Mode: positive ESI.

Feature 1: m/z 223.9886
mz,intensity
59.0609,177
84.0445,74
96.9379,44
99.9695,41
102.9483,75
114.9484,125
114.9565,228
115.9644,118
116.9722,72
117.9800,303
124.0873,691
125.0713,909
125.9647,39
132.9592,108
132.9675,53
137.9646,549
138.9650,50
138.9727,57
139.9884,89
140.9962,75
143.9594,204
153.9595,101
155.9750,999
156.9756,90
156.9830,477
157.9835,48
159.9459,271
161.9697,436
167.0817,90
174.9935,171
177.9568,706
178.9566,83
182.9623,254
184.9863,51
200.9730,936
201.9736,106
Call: Likely inorganic or metal-containing ion. Confidence 0.80. Elutes at 494 s.

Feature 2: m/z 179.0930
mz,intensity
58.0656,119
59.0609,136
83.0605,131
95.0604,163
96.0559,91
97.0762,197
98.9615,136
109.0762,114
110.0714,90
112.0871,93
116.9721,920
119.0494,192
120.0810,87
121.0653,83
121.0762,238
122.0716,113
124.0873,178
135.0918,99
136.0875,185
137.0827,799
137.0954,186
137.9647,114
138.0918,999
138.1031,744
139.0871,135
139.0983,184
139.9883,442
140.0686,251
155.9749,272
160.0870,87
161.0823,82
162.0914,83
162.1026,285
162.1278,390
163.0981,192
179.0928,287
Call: Tentative composition C8H11N4O+. This scan alone may not settle the call. Elutes at 495 s.

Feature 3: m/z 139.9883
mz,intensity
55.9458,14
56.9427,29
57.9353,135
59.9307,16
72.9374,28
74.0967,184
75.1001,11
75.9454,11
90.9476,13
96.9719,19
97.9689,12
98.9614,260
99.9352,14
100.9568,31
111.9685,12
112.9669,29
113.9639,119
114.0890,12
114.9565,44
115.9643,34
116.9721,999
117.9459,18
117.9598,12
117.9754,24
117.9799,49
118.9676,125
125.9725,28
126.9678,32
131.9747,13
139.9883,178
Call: Likely inorganic or metal-containing ion. Confidence 0.80. Elutes at 499 s.

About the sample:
Organism: Homo sapiens
Instrument: Q Exactive
Study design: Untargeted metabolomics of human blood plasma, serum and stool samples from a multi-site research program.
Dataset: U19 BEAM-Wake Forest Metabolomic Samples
Keywords: Serum, Plasma, Fecal
